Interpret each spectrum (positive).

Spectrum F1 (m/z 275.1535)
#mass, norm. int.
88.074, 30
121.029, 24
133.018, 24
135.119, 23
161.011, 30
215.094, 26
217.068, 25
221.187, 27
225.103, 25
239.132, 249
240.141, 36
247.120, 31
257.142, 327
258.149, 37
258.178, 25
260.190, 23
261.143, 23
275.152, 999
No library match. No confident formula. Precursor loses H2O to 257.142, 2 H2O to 239.132. Observed at 7.0 min.

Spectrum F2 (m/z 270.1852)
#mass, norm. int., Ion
117.967, 85, 
144.080, 203, C10H10N+
156.076, 107, 
157.088, 91, 
170.095, 87, 
171.036, 94, 
172.112, 527, C12H14N+ loss of C6H10O
172.952, 71, 
182.095, 132, 
184.118, 170, 
185.118, 147, 
186.128, 433, C13H16N+ loss of C5H8O
187.137, 111, 
197.032, 83, 
212.141, 127, 
214.159, 999, C15H20N+ loss of C3H4O
215.158, 72, 
239.134, 137, 
Likely formula C18H23NO ([M+H]+, ion C18H24NO+). Observed at 7.1 min.
Ranked candidates: Allylprodine, C=CCC1CN(C)CCC1(OC(=O)CC)c1ccccc1 as [M+H-H2O]+: 11% | CC(=O)CC(C)c1cncc(C2C(C)=CC=CC2C)c1 as [M+H]+: 5% | C=C1CCCC2c3ccccc3N(C(C)=O)C12C(C)C as [M+H]+: 4% | something else: 80%

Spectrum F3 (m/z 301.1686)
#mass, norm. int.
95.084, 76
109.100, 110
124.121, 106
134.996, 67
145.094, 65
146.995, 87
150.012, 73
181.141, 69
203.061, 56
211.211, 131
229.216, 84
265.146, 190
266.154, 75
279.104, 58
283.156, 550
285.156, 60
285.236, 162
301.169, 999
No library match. No confident formula. Fragments with one fitting formula: 109.100 C8H13+. Observed at 7.2 min.

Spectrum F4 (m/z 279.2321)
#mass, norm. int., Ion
79.056, 139, 
81.071, 199, 
91.055, 155, C7H7+
93.070, 240, C7H9+
95.086, 999, C7H11+
96.088, 152, 
105.070, 161, C8H9+
107.087, 199, 
109.101, 521, C8H13+
121.101, 278, C9H13+
123.118, 262, C9H15+
131.086, 172, C10H11+
135.119, 177, 
137.134, 166, 
145.100, 144, C11H13+
149.130, 109, 
173.131, 118, 
187.149, 159, 
The ion is C18H31O2+. A better scan would help confirm this. Observed at 7.7 min.

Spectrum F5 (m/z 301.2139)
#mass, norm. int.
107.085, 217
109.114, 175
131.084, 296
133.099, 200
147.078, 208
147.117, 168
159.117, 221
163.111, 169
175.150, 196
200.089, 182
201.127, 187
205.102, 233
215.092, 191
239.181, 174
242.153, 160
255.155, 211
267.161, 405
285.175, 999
Tentative composition C18H30NaO2+. A better scan would help confirm this. Much of the strong signal is not assigned to this ion. Observed at 7.7 min.

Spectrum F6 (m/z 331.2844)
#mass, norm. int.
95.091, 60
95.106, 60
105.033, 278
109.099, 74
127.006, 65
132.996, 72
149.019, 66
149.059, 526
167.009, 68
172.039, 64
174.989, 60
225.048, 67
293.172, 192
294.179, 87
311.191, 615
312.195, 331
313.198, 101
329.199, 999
The ion is C19H39O4+. A better scan would help confirm this. Much of the strong signal is not assigned to this ion. Observed at 7.9 min.

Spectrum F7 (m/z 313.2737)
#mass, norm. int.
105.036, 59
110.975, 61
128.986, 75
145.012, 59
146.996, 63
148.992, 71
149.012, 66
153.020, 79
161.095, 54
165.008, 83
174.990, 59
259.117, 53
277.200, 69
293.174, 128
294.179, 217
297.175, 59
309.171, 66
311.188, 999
Tentative composition C19H37O3+. Another ion of the same compound would help confirm this. Much of the strong signal is not assigned to this ion. Observed at 7.9 min.

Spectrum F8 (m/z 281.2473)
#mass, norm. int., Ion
79.056, 184, 
91.055, 307, C7H7+
93.070, 451, C7H9+
95.086, 999, C7H11+
105.071, 629, C8H9+
107.086, 506, C8H11+
109.101, 700, C8H13+
119.086, 716, C9H11+
121.103, 351, 
123.081, 197, C8H11O+
123.116, 295, C9H15+
133.101, 658, C10H13+
135.116, 267, C10H15+
147.117, 714, C11H15+
149.130, 255, 
161.131, 301, 
175.149, 244, 
189.167, 226, 
The ion is C18H33O2+. A better scan would help confirm this. Observed at 8.1 min.

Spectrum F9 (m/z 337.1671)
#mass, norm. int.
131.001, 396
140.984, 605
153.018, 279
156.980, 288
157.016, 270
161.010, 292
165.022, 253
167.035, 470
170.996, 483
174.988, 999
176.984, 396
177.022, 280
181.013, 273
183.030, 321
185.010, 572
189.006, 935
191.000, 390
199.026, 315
Likely metal adduct ion. Observed at 8.1 min.

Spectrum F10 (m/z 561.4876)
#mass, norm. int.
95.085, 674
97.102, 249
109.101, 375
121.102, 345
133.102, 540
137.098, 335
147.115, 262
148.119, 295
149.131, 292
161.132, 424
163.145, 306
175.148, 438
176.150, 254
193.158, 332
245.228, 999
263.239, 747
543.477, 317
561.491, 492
The ion is C36H65O4+. A better scan would help confirm this. Observed at 8.1 min.

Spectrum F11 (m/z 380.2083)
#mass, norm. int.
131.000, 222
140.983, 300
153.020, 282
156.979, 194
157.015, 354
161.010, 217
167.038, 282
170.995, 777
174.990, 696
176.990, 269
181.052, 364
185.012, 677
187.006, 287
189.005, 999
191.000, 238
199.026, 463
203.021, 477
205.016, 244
Likely metal adduct ion. Observed at 8.5 min.

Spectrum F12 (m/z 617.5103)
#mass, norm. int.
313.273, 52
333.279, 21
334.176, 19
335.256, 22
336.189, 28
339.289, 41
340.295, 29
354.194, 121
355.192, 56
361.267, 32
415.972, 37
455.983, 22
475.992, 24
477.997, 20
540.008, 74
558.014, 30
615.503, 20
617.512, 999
The ion is C37H70NaO5+. A better scan would help confirm this. Observed at 8.5 min.

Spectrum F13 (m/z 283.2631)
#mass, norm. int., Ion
83.084, 129, 
93.070, 900, C7H9+
95.084, 268, 
97.064, 563, C6H9O+
97.103, 255, 
107.086, 999, C8H11+
109.102, 375, 
111.119, 131, 
121.102, 685, C9H13+
123.115, 210, 
125.096, 239, C8H13O+
135.118, 872, C10H15+
149.133, 353, 
153.127, 164, C10H17O+
163.150, 187, 
177.161, 204, 
191.177, 147, 
248.246, 177, 
The ion is C18H35O2+. A better scan would help confirm this. Observed at 8.5 min.

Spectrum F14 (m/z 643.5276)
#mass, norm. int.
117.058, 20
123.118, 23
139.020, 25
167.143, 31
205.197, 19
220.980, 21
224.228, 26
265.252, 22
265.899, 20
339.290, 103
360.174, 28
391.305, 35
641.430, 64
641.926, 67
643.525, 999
Tentative composition C39H72NaO5+. A better scan would help confirm this. Observed at 8.6 min.

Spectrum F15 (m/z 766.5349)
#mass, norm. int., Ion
105.072, 65, 
120.963, 74, 
121.098, 94, 
149.134, 57, 
184.074, 538, C5H15NO4P+
203.182, 54, 
204.187, 58, 
330.280, 64, C22H36NO+
339.291, 301, C24H37N+•
340.294, 78, 
341.306, 84, C21H41O3+
362.275, 80, 
625.516, 999, 
626.514, 321, 
627.532, 379, C41H71O4+
628.532, 168, C40H70NO4+
629.537, 88, 
763.615, 56, 
The ion is C43H77NO8P+. Observed at 8.8 min.

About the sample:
Species: Homo sapiens
Acquired on: maXis
Study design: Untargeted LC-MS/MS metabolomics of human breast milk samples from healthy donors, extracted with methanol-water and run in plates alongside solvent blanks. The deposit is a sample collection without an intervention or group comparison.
Extract: methanol-water (4:1)
Clinical group: healthy
Method: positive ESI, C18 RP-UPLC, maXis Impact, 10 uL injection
Material: breast milk
Keywords: breast milk, GNPS, SEED CMI
